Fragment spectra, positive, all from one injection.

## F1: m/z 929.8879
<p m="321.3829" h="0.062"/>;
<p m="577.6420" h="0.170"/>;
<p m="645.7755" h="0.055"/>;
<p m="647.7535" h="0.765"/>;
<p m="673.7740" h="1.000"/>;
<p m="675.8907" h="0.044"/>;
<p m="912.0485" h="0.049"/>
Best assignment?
Tentative composition C61H117O5+. A better scan would help confirm this. RT 74.2 min.

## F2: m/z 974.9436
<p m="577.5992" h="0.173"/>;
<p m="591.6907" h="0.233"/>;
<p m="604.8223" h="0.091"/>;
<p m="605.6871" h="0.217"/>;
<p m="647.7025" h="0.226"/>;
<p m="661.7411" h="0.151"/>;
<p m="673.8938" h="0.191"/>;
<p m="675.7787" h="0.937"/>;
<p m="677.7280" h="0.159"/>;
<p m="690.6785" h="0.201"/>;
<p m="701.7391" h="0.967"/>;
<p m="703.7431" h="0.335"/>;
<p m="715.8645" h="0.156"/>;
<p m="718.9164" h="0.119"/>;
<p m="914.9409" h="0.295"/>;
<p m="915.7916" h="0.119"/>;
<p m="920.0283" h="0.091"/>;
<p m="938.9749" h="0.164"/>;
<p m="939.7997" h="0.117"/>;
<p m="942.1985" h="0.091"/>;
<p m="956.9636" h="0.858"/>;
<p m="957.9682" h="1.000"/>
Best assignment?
Tentative composition C63H124NO5+. A better scan would help confirm this. RT 74.6 min.

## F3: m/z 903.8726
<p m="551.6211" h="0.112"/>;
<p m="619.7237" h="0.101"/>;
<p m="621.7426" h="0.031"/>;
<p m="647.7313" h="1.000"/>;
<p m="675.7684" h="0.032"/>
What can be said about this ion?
Tentative composition C59H115O5+. A better scan would help confirm this. RT 74.2 min.

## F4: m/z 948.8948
<p m="93.0695" h="0.121"/> C7H9+;
<p m="95.0853" h="1.000"/> C7H11+;
<p m="96.0886" h="0.128"/>;
<p m="97.1010" h="0.591"/> C7H13+;
<p m="109.1011" h="0.744"/> C8H13+;
<p m="111.1167" h="0.312"/> C8H15+;
<p m="121.1012" h="0.330"/> C9H13+;
<p m="123.1168" h="0.394"/> C9H15+;
<p m="135.1169" h="0.282"/> C10H15+;
<p m="137.1326" h="0.195"/> C10H17+;
<p m="149.1326" h="0.165"/> C11H17+;
<p m="239.2372" h="0.125"/> C16H31O+;
<p m="265.2529" h="0.132"/> C18H33O+;
<p m="563.5035" h="0.128"/> C36H67O4+;
<p m="564.5064" h="0.168"/>;
<p m="577.5197" h="0.124"/> C37H69O4+;
<p m="578.5223" h="0.222"/>;
<p m="649.6141" h="0.155"/> C42H81O4+;
<p m="650.6168" h="0.402"/>;
<p m="664.6334" h="0.114"/>;
<p m="675.6273" h="0.122"/> C44H83O4+;
<p m="676.6325" h="0.344"/>
Annotation?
Ion C60H118NO6+, likely [M+NH4]+ of C60H114O6; structure open. RT 73.5 min.

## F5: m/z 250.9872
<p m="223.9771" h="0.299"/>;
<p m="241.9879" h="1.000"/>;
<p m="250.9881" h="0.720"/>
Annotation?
Likely inorganic or metal-containing ion. RT 76.0 min.

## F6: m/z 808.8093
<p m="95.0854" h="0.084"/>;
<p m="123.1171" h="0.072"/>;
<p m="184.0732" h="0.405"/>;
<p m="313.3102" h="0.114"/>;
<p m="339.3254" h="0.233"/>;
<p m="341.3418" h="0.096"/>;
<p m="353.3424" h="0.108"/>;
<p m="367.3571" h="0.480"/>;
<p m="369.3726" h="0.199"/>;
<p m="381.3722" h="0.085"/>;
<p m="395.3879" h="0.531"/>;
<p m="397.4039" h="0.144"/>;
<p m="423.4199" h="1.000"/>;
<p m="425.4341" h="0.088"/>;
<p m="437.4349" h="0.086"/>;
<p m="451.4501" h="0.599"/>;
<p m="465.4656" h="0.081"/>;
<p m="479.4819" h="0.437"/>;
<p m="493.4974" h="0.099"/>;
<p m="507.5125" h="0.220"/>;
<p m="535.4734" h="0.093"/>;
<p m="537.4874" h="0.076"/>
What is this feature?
Small ions: 123.1171 C9H15+, 95.0854 C7H11+. No confident formula. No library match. RT 73.8 min.

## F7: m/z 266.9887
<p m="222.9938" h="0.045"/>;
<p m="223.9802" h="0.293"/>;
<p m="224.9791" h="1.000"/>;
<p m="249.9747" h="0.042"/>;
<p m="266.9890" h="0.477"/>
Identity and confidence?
Likely inorganic or metal-containing ion. RT 75.0 min.

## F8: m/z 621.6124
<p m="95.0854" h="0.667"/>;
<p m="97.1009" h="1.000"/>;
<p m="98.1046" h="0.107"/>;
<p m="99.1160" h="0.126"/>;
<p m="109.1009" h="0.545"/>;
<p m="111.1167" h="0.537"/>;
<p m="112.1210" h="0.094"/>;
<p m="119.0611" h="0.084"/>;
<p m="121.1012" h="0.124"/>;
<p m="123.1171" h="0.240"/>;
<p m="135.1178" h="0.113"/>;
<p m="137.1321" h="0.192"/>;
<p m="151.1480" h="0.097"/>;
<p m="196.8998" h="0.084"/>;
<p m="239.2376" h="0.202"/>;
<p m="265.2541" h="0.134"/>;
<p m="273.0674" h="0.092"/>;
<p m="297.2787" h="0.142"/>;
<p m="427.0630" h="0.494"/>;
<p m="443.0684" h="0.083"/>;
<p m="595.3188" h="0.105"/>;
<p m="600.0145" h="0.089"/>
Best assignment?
Small ions: 151.1480 C11H19+, 137.1321 C10H17+, 123.1171 C9H15+, 121.1012 C9H13+, 119.0611 C7H7N2+, 111.1167 C8H15+, 109.1009 C8H13+, 97.1009 C7H13+, 95.0854 C7H11+. No confident formula. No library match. RT 73.8 min.

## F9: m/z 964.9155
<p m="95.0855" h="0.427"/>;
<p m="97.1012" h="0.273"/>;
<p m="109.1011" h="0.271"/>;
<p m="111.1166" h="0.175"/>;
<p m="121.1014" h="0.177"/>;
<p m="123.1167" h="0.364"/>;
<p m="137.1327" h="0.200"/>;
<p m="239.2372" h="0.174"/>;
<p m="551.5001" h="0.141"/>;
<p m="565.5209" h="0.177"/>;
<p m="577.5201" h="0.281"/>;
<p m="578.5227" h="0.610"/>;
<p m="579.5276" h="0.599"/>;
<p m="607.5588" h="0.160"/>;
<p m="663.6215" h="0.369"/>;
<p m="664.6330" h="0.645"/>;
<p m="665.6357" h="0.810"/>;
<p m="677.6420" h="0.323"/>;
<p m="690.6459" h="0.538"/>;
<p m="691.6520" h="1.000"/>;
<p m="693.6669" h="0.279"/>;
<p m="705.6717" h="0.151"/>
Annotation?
Small ions: 137.1327 C10H17+, 123.1167 C9H15+, 121.1014 C9H13+, 111.1166 C8H15+, 109.1011 C8H13+, 97.1012 C7H13+, 95.0855 C7H11+. No confident formula. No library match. RT 74.0 min.

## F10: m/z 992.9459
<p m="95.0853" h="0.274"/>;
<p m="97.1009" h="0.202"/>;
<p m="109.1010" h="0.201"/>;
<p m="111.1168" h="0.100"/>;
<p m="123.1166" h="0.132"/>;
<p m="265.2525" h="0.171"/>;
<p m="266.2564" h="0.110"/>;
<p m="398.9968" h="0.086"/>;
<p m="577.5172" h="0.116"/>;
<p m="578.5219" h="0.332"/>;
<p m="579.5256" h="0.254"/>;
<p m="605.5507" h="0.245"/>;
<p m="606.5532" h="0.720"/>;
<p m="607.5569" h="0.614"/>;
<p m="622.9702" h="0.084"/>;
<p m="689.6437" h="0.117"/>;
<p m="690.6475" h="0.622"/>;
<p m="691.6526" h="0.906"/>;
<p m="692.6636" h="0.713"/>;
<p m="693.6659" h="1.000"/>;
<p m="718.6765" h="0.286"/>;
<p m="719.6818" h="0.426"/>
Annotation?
Tentative composition C63H124NO6+. The selected precursor is its M+2 isotope peak. RT 74.3 min.

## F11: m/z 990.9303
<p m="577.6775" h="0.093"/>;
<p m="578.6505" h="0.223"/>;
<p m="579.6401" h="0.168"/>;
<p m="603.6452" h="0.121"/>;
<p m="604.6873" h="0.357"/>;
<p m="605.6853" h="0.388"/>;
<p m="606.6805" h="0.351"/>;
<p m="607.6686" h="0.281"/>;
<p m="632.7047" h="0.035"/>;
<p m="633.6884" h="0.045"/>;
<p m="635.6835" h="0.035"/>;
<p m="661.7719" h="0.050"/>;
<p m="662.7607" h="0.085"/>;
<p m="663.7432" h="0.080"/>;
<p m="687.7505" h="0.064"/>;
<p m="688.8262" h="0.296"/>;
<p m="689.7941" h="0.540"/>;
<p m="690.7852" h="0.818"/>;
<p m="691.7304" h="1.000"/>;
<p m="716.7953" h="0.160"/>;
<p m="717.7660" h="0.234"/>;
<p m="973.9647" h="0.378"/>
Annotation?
Tentative composition C63H122NO6+. The selected precursor is its M+2 isotope peak. RT 73.7 min.

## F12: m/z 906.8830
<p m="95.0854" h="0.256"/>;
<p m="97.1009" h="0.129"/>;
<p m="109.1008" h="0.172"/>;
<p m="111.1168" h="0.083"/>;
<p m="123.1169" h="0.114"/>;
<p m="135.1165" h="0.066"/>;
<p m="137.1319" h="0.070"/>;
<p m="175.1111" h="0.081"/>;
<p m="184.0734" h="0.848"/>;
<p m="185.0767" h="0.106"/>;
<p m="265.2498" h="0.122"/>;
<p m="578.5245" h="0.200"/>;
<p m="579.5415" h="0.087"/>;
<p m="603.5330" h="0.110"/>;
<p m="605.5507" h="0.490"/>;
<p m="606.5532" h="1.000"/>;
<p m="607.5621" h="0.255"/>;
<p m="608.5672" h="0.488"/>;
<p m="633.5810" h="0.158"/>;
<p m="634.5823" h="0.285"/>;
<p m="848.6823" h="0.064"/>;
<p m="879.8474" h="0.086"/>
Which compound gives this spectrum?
Small ions: 135.1165 C10H15+, 123.1169 C9H15+, 111.1168 C8H15+, 109.1008 C8H13+, 97.1009 C7H13+, 95.0854 C7H11+. No confident formula. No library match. RT 73.9 min.

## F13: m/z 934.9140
<p m="95.0857" h="0.111"/> C7H11+;
<p m="131.0598" h="0.049"/>;
<p m="165.1862" h="0.042"/>;
<p m="173.0962" h="0.288"/> C12H13O+;
<p m="184.0731" h="0.119"/> C9H12O4+•;
<p m="201.1276" h="1.000"/> C14H17O+;
<p m="202.1313" h="0.338"/>;
<p m="353.2025" h="0.050"/>;
<p m="363.0199" h="0.047"/>;
<p m="388.3053" h="0.061"/> C21H42NO5+;
<p m="465.1709" h="0.048"/>;
<p m="512.9991" h="0.046"/>;
<p m="527.4886" h="0.050"/>;
<p m="666.9055" h="0.059"/>;
<p m="772.1776" h="0.053"/>;
<p m="875.3649" h="0.059"/>;
<p m="898.2484" h="0.047"/>
What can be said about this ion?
Tentative composition C60H120NO5+. RT 74.5 min.

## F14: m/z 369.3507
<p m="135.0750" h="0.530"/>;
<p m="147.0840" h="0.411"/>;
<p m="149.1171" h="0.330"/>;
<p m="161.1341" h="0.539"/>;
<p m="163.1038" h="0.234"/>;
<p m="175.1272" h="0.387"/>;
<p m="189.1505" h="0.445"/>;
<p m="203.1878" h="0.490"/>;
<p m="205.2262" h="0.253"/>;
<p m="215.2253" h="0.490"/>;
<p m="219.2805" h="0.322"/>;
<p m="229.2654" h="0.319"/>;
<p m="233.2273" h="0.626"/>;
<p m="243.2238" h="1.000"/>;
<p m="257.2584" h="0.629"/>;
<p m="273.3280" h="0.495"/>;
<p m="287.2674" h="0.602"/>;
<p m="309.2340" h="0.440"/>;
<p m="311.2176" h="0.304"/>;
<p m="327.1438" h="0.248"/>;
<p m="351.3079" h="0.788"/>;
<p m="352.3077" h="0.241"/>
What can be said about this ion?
The ion is C27H45+. A better scan would help confirm this. Much of the strong signal is not assigned to this ion. RT 75.9 min.

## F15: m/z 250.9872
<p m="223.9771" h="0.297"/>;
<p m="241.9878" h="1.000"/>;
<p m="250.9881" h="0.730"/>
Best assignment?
Likely inorganic or metal-containing ion. RT 75.0 min.

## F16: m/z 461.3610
<p m="95.0852" h="0.077"/> C7H11+;
<p m="109.1007" h="0.081"/> C8H13+;
<p m="126.9200" h="0.040"/>;
<p m="129.9542" h="0.031"/>;
<p m="149.0234" h="1.000"/> C8H5O3+;
<p m="167.0358" h="0.049"/>;
<p m="178.1042" h="0.033"/>;
<p m="181.0825" h="0.062"/>;
<p m="195.1003" h="0.064"/>;
<p m="201.2410" h="0.040"/>;
<p m="222.9749" h="0.069"/>;
<p m="255.1205" h="0.082"/>;
<p m="258.1328" h="0.032"/>;
<p m="329.1645" h="0.038"/>;
<p m="329.1938" h="0.034"/>;
<p m="369.9572" h="0.037"/>;
<p m="415.9718" h="0.036"/>;
<p m="443.3769" h="0.041"/>;
<p m="461.3657" h="0.277"/> precursor
Which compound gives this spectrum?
Ion C29H49O4+, likely [M+H]+ of C29H48O4; structure open. A better scan would help confirm this. RT 75.1 min.
Candidates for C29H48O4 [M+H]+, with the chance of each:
  1-O-decyl 2-O-undecyl benzene-1,2-dicarboxylate, CCCCCCCCCCCOC(=O)c1ccccc1C(=O)OCCCCCCCCCC (13%)
  2-henicosoxycarbonylbenzoic acid, CCCCCCCCCCCCCCCCCCCCCOC(=O)c1ccccc1C(=O)O (8%)
  something else (79%)

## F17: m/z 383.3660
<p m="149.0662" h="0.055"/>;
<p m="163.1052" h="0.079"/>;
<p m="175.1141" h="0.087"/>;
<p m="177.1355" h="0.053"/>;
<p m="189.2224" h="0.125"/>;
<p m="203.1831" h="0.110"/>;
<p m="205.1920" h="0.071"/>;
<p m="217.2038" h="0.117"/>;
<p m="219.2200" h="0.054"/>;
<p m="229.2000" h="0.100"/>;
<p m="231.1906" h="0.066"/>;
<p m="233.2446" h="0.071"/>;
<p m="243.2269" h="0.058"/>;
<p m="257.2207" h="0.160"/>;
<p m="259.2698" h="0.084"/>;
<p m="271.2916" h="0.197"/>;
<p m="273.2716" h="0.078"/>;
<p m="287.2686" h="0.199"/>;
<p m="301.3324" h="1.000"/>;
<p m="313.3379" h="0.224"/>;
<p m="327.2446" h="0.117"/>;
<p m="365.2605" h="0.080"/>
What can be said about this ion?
The ion is C28H47+. A better scan would help confirm this. Much of the strong signal is not assigned to this ion. RT 73.9 min.

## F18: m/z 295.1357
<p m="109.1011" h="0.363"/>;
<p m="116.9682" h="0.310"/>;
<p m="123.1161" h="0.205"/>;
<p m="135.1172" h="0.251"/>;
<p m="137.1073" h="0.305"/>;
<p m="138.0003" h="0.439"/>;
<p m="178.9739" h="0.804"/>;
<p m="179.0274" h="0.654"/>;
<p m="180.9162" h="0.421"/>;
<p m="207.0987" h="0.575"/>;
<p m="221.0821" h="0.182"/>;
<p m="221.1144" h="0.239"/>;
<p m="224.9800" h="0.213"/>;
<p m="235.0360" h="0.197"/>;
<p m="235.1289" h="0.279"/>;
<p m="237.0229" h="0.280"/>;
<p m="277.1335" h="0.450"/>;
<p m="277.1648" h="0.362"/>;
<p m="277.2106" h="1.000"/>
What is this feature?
Small ions: 135.1172 C10H15+, 109.1011 C8H13+. No confident formula. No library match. RT 75.8 min.

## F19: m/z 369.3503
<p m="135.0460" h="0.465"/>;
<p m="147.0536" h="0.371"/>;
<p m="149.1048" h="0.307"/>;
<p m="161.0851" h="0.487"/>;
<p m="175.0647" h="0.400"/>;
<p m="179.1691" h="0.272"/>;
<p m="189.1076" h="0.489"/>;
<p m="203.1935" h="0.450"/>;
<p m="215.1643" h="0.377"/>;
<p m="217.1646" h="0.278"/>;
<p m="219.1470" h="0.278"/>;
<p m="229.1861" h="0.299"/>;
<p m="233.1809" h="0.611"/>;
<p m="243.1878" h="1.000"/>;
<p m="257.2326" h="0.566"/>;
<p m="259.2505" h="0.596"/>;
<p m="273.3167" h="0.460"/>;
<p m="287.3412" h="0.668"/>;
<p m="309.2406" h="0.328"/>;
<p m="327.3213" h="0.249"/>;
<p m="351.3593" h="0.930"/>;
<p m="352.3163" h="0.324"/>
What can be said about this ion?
The ion is C27H45+. A better scan would help confirm this. Much of the strong signal is not assigned to this ion. RT 74.6 min.

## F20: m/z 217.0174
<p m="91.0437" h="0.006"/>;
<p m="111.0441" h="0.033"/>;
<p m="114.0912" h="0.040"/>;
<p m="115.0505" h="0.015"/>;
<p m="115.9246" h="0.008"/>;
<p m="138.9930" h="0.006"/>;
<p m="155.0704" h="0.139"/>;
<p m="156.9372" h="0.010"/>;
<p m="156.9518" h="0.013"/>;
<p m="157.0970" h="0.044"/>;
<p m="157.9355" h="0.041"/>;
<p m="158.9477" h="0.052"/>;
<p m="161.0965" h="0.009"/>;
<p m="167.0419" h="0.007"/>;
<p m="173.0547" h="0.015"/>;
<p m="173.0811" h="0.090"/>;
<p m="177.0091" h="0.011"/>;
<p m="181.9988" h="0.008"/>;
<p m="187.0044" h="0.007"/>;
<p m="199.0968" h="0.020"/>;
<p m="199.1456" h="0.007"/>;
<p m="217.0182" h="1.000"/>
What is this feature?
Small ions: 111.0441 C6H7O2+. No confident formula. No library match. RT 76.0 min.

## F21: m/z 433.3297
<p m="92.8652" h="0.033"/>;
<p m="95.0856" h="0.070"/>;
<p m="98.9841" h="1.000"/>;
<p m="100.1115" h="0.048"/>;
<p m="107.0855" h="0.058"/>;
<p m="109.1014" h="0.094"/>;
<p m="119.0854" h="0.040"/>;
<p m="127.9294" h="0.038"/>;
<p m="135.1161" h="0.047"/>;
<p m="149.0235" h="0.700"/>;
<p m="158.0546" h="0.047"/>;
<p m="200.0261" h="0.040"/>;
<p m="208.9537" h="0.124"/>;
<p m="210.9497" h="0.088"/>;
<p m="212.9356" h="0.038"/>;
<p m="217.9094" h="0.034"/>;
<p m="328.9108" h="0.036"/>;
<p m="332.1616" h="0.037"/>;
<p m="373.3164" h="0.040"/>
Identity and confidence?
Tentative composition C27H45O4+. RT 75.9 min.

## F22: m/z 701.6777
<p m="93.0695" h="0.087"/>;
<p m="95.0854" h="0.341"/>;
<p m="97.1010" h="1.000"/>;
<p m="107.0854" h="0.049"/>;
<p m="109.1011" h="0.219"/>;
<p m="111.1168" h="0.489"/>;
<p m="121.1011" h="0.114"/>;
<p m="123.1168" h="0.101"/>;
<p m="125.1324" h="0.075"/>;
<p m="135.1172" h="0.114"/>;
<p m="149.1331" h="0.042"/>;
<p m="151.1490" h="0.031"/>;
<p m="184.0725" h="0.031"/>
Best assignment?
Candidate ion formulas, none certain: C47H89O3+ 0.85. If right, neutral C47H88O3, [M+H]+. Assuming C47H89O3+: fragments: 149.1331 C11H17+, 135.1172 C10H15+, 125.1324 C9H17+, 123.1168 C9H15+, 121.1011 C9H13+, 111.1168 C8H15+, 109.1011 C8H13+, 107.0854 C8H11+, 97.1010 C7H13+, 95.0854 C7H11+, 93.0695 C7H9+. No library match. RT 74.7 min.

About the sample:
Source: Homo sapiens
Mass spectrometer: LTQ Orbitrap Velos
Material: Calu-3 2B4 cells
Method: lipidomics, positive mode
Time: 24 hours
Treatment: MERS-CoV expressing RFP infection
Study: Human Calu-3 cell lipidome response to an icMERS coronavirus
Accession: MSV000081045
